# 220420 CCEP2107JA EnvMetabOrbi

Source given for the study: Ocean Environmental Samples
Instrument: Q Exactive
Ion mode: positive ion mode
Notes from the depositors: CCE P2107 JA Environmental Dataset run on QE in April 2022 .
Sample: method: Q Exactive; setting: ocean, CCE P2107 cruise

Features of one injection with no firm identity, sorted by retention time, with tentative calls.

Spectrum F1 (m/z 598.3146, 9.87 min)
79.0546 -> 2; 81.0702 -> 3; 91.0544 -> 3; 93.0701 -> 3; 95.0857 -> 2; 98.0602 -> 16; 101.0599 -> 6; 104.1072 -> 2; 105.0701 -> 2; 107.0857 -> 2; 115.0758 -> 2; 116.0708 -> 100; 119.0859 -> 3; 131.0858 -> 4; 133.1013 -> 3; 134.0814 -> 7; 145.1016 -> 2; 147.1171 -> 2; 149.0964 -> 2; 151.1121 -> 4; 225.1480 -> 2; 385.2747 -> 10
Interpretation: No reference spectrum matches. Ranked ion formulas (unconfirmed): C30H49NO9P+ (97% of fragment height). If right, neutral C30H48NO9P, [M+H]+. Assuming C30H49NO9P+: main product ions: 385.2747 C25H37O3+, 134.0814 C5H12NO3+, 116.0708 C5H10NO2+, 101.0599 C5H9O2+, 98.0602 C5H8NO+.

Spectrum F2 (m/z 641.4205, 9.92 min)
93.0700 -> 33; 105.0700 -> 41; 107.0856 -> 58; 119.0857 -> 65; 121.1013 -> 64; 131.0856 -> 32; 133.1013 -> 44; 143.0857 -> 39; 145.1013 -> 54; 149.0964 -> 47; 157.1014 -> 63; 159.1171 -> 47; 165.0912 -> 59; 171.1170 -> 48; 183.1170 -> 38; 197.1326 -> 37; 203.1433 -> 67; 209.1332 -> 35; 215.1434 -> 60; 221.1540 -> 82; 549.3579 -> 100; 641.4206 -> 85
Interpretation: Ion formula C42H57O5+; adduct and structure open.
Peak assignments: 93.0700 C7H9+; 105.0700 C8H9+; 107.0856 C8H11+; 119.0857 C9H11+; 121.1013 C9H13+; 131.0856 C10H11+; 143.0857 C11H11+; 145.1013 C11H13+; 149.0964 C10H13O+; 157.1014 C12H13+; 159.1171 C12H15+; 165.0912 C10H13O2+; 171.1170 C13H15+; 183.1170 C14H15+; 197.1326 C15H17+; 203.1433 C14H19O+; 209.1332 C16H17+; 215.1434 C15H19O+; 221.1540 C14H21O2+; 549.3579 C35H49O5+ loss of C7H8; 641.4206 precursor
Chance of each structure for C42H58O6 [M+H-H2O]+: Fucoxanthin, CC(=O)OC1CC(C)(C)C(=C=CC(C)=CC=CC(C)=CC=CC=C(C)C=CC=C(C)C(=O)CC23OC2(C)CC(O)CC3(C)C)C(C)(O)C1 0.23; something else 0.77

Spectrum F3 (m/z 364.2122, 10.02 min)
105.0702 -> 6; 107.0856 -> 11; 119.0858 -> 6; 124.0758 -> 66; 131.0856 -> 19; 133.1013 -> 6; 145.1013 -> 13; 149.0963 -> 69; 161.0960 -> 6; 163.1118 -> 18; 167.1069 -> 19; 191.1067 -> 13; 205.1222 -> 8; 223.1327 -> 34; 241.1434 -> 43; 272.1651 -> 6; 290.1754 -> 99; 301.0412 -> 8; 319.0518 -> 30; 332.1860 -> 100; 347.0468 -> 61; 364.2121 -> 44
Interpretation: Ion C20H30NO5+, likely [M+H]+ of C20H29NO5; structure open.
Peak assignments: 105.0702 C8H9+; 107.0856 C8H11+; 119.0858 C9H11+; 124.0758 C7H10NO+; 131.0856 C10H11+; 145.1013 C11H13+; 149.0963 C10H13O+; 161.0960 C11H13O+; 163.1118 C11H15O+; 167.1069 C10H15O2+; 191.1067 C12H15O2+; 205.1222 C13H17O2+; 223.1327 C13H19O3+; 241.1434 C13H21O4+; 272.1651 C17H22NO2+ loss of C3H8O3; 290.1754 C17H24NO3+ loss of C3H6O2; 332.1860 C19H26NO4+ loss of CH4O; 364.2121 precursor

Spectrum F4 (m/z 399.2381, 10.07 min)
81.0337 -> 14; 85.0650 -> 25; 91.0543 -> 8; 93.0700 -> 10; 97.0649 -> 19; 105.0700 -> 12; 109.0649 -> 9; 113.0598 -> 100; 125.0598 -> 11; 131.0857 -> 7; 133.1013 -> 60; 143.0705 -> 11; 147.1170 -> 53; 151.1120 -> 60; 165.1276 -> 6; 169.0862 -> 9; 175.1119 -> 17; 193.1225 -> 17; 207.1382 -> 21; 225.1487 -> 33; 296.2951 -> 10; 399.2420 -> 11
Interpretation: Ion C21H35O7+, likely [M+H]+ of C21H34O7; structure open.
Peak assignments: 81.0337 C5H5O+; 85.0650 C5H9O+; 91.0543 C7H7+; 93.0700 C7H9+; 97.0649 C6H9O+; 105.0700 C8H9+; 109.0649 C7H9O+; 113.0598 C6H9O2+; 125.0598 C7H9O2+; 131.0857 C10H11+; 143.0705 C7H11O3+; 147.1170 C11H15+; 151.1120 C10H15O+; 165.1276 C11H17O+; 169.0862 C9H13O3+; 175.1119 C12H15O+; 193.1225 C12H17O2+; 207.1382 C13H19O2+; 225.1487 C13H21O3+; 399.2420 precursor

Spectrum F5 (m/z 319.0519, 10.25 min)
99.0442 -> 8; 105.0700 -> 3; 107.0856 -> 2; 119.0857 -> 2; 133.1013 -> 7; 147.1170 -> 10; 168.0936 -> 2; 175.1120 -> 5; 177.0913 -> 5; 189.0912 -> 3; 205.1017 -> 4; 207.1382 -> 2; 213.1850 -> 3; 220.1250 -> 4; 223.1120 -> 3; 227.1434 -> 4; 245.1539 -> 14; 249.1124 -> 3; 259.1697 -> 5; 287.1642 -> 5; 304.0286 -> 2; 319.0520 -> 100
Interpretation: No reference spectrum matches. Formula: undetermined. Low-mass fragments fit 107.0856 C8H11+, 105.0700 C8H9+, 99.0442 C5H7O2+.

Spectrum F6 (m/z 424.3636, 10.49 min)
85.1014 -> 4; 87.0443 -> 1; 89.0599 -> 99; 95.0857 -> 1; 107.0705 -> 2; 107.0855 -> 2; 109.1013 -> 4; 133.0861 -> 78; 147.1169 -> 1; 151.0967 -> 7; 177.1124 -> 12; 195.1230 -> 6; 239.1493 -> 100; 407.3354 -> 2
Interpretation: Likely Laureth-5, CCCCCCCCCCCCOCCOCCOCCOCCOCCO or a close isomer (C22H46O6, [M+NH4]+).
Peak assignments: 85.1014 C6H13+; 151.0967 C6H15O4+; 195.1230 C8H19O5+; 239.1493 C10H23O6+
Chance of each structure for C22H46O6 [M+NH4]+: Laureth-5, CCCCCCCCCCCCOCCOCCOCCOCCOCCO 0.71; something else 0.29

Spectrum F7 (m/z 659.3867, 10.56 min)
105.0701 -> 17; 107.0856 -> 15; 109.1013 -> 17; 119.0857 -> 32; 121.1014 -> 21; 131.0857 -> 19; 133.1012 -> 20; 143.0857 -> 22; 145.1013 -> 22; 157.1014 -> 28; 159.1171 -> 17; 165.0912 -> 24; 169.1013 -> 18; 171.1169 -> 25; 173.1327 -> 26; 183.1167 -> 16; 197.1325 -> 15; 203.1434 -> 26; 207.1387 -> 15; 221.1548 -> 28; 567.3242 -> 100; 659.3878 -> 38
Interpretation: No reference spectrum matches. Formula: undetermined. Low-mass fragments fit 173.1327 C13H17+, 171.1169 C13H15+, 169.1013 C13H13+, 165.0912 C10H13O2+, 159.1171 C12H15+, 157.1014 C12H13+, 145.1013 C11H13+, 143.0857 C11H11+, 131.0857 C10H11+, 121.1014 C9H13+, 119.0857 C9H11+, 109.1013 C8H13+, 107.0856 C8H11+, 105.0701 C8H9+.

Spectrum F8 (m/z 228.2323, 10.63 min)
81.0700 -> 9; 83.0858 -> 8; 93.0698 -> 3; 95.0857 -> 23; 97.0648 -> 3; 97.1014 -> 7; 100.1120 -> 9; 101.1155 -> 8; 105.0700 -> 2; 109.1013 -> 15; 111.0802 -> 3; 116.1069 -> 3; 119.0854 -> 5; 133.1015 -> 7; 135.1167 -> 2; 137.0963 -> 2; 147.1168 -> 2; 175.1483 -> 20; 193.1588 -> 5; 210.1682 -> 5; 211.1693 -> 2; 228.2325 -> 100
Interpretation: Ion C14H30NO+, likely [M+H]+ of C14H29NO; structure open.
Peak assignments: 81.0700 C6H9+; 83.0858 C6H11+; 93.0698 C7H9+; 95.0857 C7H11+; 97.0648 C6H9O+; 97.1014 C7H13+; 100.1120 C6H14N+; 109.1013 C8H13+; 111.0802 C7H11O+; 116.1069 C6H14NO+; 228.2325 precursor

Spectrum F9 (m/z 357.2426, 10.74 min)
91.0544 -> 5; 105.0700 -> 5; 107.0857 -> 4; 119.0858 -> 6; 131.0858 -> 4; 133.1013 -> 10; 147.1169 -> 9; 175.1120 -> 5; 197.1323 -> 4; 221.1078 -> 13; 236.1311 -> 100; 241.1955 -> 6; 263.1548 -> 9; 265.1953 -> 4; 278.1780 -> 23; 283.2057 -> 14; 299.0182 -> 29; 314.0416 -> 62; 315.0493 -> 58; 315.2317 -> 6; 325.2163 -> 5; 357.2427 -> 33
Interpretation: Ion formula C23H33O3+; adduct and structure open. This scan alone may not settle the call. Some main peaks are unassigned, so the spectrum may be mixed.

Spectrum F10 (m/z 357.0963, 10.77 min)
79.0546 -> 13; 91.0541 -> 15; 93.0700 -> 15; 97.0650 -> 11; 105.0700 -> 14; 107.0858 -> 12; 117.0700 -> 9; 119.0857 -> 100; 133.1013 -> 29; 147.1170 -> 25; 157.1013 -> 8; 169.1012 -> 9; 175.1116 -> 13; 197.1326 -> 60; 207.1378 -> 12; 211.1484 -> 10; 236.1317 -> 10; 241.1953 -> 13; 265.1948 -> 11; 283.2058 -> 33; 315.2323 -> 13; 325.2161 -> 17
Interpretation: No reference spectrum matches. Formula: undetermined. Low-mass fragments fit 169.1012 C13H13+, 157.1013 C12H13+, 147.1170 C11H15+, 119.0857 C9H11+, 117.0700 C9H9+, 107.0858 C8H11+, 105.0700 C8H9+, 97.0650 C6H9O+, 93.0700 C7H9+, 91.0541 C7H7+, 79.0546 C6H7+.

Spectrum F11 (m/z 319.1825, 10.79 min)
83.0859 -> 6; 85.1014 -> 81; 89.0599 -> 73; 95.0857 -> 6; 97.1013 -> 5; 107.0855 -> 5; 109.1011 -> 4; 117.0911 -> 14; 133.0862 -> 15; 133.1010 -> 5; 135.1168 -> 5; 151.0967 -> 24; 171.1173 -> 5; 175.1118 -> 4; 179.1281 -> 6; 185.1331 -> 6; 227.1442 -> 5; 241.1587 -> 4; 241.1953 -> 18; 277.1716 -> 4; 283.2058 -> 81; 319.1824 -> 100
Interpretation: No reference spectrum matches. Formula: undetermined. Mass differences fit HCl to 283.2058. Low-mass fragments fit 171.1173 C13H15+, 151.0967 C6H15O4+, 135.1168 C10H15+, 117.0911 C6H13O2+, 107.0855 C8H11+, 97.1013 C7H13+, 95.0857 C7H11+, 89.0599 C4H9O2+, 85.1014 C6H13+, 83.0859 C6H11+.
